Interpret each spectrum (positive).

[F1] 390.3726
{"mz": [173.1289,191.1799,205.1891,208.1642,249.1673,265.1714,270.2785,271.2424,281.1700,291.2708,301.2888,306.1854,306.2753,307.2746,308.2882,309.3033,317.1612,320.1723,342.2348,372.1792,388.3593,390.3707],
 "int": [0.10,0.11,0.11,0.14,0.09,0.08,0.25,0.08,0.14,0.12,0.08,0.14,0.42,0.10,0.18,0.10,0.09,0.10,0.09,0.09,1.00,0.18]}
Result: Ion formula probably C26H48NO+. This scan alone may not settle the call. Retention 9.4 min.

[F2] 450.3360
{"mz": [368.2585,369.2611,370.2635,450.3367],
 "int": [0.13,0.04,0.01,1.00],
 "ann": ["C24H34NO2+ loss of C6H10","","","C30H44NO2+ (precursor)"]}
Result: Ion formula probably C30H44NO2+. Estimated probability 0.57. Retention 9.4 min.

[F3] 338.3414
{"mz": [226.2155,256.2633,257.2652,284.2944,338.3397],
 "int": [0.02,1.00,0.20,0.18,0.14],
 "ann": ["","C16H34NO+ loss of C6H10","","C18H38NO+ loss of C4H6","C22H44NO+ (precursor)"]}
Result: Likely N-cyclohexylhexadecanamide, CCCCCCCCCCCCCCCC(=O)NC1CCCCC1 or a close isomer (C22H43NO, [M+H]+). Class: Fatty Acyls. Estimated probability 0.72. Retention 9.4 min.
Ranked candidates for C22H43NO [M+H]+: N-cyclohexylhexadecanamide, CCCCCCCCCCCCCCCC(=O)NC1CCCCC1 (0.72) | other (0.28)

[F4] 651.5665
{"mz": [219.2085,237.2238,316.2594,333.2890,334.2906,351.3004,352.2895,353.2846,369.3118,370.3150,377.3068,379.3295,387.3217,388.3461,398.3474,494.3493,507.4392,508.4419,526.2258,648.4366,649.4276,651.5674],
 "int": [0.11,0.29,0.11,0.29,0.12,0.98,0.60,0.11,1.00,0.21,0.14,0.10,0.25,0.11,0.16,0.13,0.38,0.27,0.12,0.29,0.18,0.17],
 "ann": ["","","","C21H37N2O+","","C21H39N2O2+","","C25H37O+","C21H41N2O3+","","","","C21H43N2O4+","C25H44N2O+•","","","C32H59O4+","","","","","C39H75N2O5+ (precursor)"]}
Result: Ion formula probably C39H75N2O5+. Estimated probability 0.60. Retention 9.5 min.

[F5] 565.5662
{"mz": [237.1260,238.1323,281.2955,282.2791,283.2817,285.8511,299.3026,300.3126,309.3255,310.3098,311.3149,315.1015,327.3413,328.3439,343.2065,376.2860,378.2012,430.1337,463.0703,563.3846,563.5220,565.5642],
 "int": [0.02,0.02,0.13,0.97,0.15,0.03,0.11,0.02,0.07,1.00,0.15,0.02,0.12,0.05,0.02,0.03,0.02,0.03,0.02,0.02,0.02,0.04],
 "ann": ["","","C18H37N2+","C18H36NO+","","","","","C20H41N2+","C20H40NO+","","","","","","","","","","","","C36H73N2O2+ (precursor)"]}
Result: Likely N-[2-(hexadecanoylamino)ethyl]octadecanamide, CCCCCCCCCCCCCCCCCC(=O)NCCNC(=O)CCCCCCCCCCCCCCC or a close isomer (C36H72N2O2, [M+H]+). Class: Fatty Acyls. This scan alone may not settle the call. Estimated probability 0.74. Retention 9.5 min.
Ranked candidates for C36H72N2O2 [M+H]+: N-[2-(hexadecanoylamino)ethyl]octadecanamide, CCCCCCCCCCCCCCCCCC(=O)NCCNC(=O)CCCCCCCCCCCCCCC (0.74) | other (0.26)

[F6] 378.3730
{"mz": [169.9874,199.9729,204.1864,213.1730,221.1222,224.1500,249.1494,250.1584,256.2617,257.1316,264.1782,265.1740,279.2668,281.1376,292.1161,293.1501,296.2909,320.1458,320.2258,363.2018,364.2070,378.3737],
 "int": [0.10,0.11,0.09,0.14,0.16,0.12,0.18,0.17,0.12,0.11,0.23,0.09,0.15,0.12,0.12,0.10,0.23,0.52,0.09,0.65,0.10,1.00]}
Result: Ion formula probably C25H48NO+. This scan alone may not settle the call. Retention 9.6 min.

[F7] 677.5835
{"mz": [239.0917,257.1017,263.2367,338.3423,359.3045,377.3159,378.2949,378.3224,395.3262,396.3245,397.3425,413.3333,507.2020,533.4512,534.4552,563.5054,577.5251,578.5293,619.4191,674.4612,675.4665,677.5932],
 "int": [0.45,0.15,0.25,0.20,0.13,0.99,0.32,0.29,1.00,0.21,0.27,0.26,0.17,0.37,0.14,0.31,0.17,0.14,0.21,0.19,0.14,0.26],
 "ann": ["C12H15O5+","","C18H31O+","C22H44NO+","C23H39N2O+","C23H41N2O2+","","C20H44NO5+","C23H43N2O3+","","C23H45N2O3+","","","","","","","C40H68NO+ loss of CH9NO4","","","",""]}
Result: Tentatively CCCCCC=CCC=CCCCCCCCCCC(=O)OC(CCCCCCCC)CCCCCCC(=O)NC(CCCN)C(=O)O or a related isomer (C41H76N2O5, [M+H]+). This scan alone may not settle the call. Estimated probability 0.51. Retention 9.6 min.
Ranked candidates for C41H76N2O5 [M+H]+: CCCCCC=CCC=CCCCCCCCCCC(=O)OC(CCCCCCCC)CCCCCCC(=O)NC(CCCN)C(=O)O (0.22) | CCCCCC=CCC=CCCCCCCCCCC(=O)OC(CCCCCCC)CCCCCCCC(=O)NC(CCCN)C(=O)O (in silico) (0.03) | other (0.75)

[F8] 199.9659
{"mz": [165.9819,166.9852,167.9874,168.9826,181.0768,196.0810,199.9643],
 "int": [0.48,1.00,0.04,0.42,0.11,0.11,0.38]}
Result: Ion formula probably C7H6NS3+. This scan alone may not settle the call. Retention 9.6 min.

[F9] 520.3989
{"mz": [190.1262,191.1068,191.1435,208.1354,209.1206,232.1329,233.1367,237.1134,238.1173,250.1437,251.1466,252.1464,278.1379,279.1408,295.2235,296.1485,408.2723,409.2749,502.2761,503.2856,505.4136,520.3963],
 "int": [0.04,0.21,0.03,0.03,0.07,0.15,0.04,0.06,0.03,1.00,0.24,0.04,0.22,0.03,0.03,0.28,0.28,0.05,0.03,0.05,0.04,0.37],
 "ann": ["","C12H15O2+","","","","C14H18NO2+","","","","C14H20NO3+","","","C15H20NO4+","","","C15H22NO5+","C23H38NO5+","","","","","C31H54NO5+ (precursor)"]}
Result: Ion formula probably C31H54NO5+. This scan alone may not settle the call. Estimated probability 0.76. Retention 9.6 min.

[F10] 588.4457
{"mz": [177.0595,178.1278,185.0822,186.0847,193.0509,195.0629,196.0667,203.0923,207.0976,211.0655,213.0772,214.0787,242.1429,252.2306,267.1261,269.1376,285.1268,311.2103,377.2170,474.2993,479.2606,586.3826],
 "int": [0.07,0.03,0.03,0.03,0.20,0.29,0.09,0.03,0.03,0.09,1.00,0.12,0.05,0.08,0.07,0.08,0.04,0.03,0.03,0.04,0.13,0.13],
 "ann": ["","","","","","","","","","","C13H11NO2+•","","","","","C14H21O5+","","","","","",""]}
Result: Ion formula probably C32H62NO8+. This ion alone may not settle the call. Estimated probability 0.59. Retention 9.6 min.

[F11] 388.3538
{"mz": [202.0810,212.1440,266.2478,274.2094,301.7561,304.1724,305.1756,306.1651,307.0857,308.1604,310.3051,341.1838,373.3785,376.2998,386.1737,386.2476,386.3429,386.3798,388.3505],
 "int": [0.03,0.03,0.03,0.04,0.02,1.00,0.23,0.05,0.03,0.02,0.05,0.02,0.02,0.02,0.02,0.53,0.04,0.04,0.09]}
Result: Composition C24H47NNaO+; not identified further. This ion alone may not settle the call. Some main peaks are unassigned, so the spectrum may be mixed. Retention 9.7 min.

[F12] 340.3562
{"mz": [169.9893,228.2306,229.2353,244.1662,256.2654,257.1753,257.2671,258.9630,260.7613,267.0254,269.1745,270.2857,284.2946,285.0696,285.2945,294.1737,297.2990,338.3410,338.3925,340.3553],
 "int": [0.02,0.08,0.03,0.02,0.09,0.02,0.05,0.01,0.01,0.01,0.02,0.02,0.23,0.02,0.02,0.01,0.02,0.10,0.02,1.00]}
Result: Ion formula probably C22H46NO+. This scan alone may not settle the call. Retention 9.7 min.

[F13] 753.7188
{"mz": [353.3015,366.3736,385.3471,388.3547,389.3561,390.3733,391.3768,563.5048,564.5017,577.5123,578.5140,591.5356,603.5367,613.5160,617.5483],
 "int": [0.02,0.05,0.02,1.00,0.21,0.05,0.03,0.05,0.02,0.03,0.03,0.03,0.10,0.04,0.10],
 "ann": ["","C24H48NO+","","C24H47NNaO+","","C26H48NO+","","","","","","","","",""]}
Result: Ion formula probably C48H94N2NaO2+. This ion alone may not settle the call. Estimated probability 0.77. Retention 9.7 min.

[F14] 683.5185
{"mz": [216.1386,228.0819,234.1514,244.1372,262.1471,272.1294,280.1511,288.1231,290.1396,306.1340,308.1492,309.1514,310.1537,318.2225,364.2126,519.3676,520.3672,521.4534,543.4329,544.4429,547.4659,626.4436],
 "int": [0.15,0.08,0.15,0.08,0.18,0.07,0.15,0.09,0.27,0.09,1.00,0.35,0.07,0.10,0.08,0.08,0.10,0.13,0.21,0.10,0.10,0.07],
 "ann": ["C14H18NO+","","","","C18H18N2+•","","","C16H18NO4+","C16H20NO4+","C16H20NO5+","C16H22NO5+","","","C23H28N+","C20H30NO5+","","","C28H61N2O6+","","","C30H63N2O6+",""]}
Result: Ion formula probably C38H71N2O8+. This ion alone may not settle the call. Estimated probability 0.75. Retention 9.8 min.

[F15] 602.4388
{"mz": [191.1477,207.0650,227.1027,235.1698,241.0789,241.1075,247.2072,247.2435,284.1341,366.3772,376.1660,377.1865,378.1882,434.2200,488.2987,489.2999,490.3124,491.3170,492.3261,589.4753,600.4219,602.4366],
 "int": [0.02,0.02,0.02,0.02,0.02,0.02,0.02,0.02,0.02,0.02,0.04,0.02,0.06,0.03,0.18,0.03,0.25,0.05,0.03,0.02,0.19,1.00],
 "ann": ["","C11H11O4+","","C15H23O2+","","C12H17O5+","","","","","","","C18H29NNaO6+","","C26H43NNaO6+","","C26H45NNaO6+","","","","","C34H61NNaO6+ (precursor)"]}
Result: Ion formula probably C34H61NNaO6+. This scan alone may not settle the call. Estimated probability 0.80. Retention 9.8 min.

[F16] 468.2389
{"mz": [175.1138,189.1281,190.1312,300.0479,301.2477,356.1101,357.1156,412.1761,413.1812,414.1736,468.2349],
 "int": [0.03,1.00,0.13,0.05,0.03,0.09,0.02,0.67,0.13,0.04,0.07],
 "ann": ["","C13H17O+","","","","","","C23H26NO6+ loss of C4H8","","","C27H34NO6+ (precursor)"]}
Result: Ion formula probably C27H34NO6+. This scan alone may not settle the call. Estimated probability 0.65. Retention 9.8 min.

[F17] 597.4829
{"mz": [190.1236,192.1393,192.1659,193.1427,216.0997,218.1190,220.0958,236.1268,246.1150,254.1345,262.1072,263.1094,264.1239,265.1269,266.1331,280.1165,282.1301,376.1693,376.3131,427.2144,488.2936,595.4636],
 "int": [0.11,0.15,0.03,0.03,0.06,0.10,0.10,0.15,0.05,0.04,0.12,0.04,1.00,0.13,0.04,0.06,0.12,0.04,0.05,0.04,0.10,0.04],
 "ann": ["","","","","","","C12H14NO3+","C13H18NO3+","","","C14H16NO4+","","C14H18NO4+","","","C14H18NO5+","","","","","",""]}
Result: Ion formula probably C34H65N2O6+. This ion alone may not settle the call. Estimated probability 0.71. Retention 9.8 min.

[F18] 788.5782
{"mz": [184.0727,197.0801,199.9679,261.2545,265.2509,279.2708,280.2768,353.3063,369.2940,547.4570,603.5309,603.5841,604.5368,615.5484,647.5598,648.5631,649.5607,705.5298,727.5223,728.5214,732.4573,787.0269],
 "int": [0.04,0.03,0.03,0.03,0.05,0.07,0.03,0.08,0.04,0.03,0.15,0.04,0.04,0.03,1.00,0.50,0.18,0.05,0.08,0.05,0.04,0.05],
 "ann": ["C5H15NO4P+","","","","","","","C22H41O3+","","","","C37H80O3P+","","","C41H75O5+","","","","","C40H75NO8P+ loss of C3H8O","",""]}
Result: Ion formula probably C43H83NO9P+. Class: Glycerophospholipids. Estimated probability 0.88. Retention 9.8 min.

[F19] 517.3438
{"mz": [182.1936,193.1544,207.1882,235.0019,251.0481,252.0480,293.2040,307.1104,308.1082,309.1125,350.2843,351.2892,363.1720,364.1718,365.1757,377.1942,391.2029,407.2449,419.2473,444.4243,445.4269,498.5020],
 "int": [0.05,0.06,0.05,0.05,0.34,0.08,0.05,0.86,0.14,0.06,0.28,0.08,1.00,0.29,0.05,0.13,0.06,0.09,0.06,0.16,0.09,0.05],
 "ann": ["","","","","","","","C16H20O4P+","","","","","C20H28O4P+","","","","C22H32O4P+","","","","",""]}
Result: C31H50O4P+; most likely C31H49O4P as [M+H]+. No structure assigned. Class: Organic phosphoric acids and derivatives. Estimated probability 0.87. Retention 9.8 min.
Ranked candidates for C31H49O4P [M+H]+: CC(C)OP(=O)(Oc1ccc(C(C)(C)C)cc1C(C)(C)C)Oc1ccc(C(C)(C)C)cc1C(C)(C)C (in silico) (0.14) | CCCOP(=O)(Oc1ccc(C(C)(C)C)cc1C(C)(C)C)Oc1ccc(C(C)(C)C)cc1C(C)(C)C (in silico) (0.06) | other (0.80)

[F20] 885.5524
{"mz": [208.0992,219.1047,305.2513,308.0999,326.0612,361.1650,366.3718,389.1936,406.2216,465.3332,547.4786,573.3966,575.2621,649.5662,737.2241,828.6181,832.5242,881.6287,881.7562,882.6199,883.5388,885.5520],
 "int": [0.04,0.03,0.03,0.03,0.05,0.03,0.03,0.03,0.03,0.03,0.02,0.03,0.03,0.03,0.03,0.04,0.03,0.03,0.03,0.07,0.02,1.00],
 "ann": ["C14H12N2+•","C16H13N+•","","C14H16N2O6+•","","","C24H48NO+","","C22H32NO6+","C26H45N2O5+","","C39H49N4+","C35H35N4O4+","","","","C52H70N3O6+ loss of C3H3N","","","","","C55H73N4O6+ (precursor)"]}
Result: Ion formula probably C55H73N4O6+. This scan alone may not settle the call. Estimated probability 0.72. Retention 9.8 min.
Ranked candidates for C55H72N4O6 [M+H]+: CC=C1c2cc3[nH]c4c(c3C)C(=O)C(C(=O)OC)=c4c3nc(cc4[nH]c(cc(n2)C1C)c(=C(C)O)c4C)C(C)C3CCC(=O)OCC=C(C)CCCC(C)CCCC(C)CCC=C(C)C (0.06) | Pheophytin-b, C=Cc1c(C)c2cc3nc(c4c5[nH]c(cc6nc(cc1[nH]2)C(C=O)=C6CC)c(C)c5C(=O)C4C(=O)OC)C(CCC(=O)OCC=C(C)CCCC(C)CCCC(C)CCCC(C)C)C3C (0.04) | CC=C1c2cc3[nH]c4c(c5nc(cc6[nH]c(cc(n2)C1C)c(C(C)=O)c6C)C(C)C5CCC(=O)OCC=C(C)CCCC(C)CCCC(C)CCC=C(C)C)C(C(=O)OC)=C(O)c4c3C (0.03) | C=CC1=C(CO)c2cc3[nH]c(cc4nc(c5c6[nH]c(cc1n2)c(C)c6C(O)=C5C(=O)OC)C(CCC(=O)OCC=C(C)CCCC(C)CCCC(C)CCCC(C)C)C4C)c(C)c3C=C (0.03) | other (0.84)

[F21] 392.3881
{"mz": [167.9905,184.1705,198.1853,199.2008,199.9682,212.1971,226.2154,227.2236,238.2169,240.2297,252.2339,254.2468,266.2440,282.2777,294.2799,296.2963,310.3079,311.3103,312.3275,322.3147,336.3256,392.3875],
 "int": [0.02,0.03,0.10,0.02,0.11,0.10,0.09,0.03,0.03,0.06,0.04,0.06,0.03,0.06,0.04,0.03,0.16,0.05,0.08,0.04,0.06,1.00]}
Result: Ion formula probably C26H50NO+. This scan alone may not settle the call. Retention 9.9 min.

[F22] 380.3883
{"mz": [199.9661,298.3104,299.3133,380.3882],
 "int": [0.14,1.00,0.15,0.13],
 "ann": ["","C19H40NO+ loss of C6H10","","C25H50NO+ (precursor)"]}
Result: C25H50NO+; most likely C25H49NO as [M+H]+. No structure assigned. Estimated probability 0.74. Retention 10.0 min.

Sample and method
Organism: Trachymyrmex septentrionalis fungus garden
Instrument: maXis
Method: C18 reversed phase, ESI, maXis Q-TOF
Material: fungus garden
Extract: dichloromethane/methanol
Data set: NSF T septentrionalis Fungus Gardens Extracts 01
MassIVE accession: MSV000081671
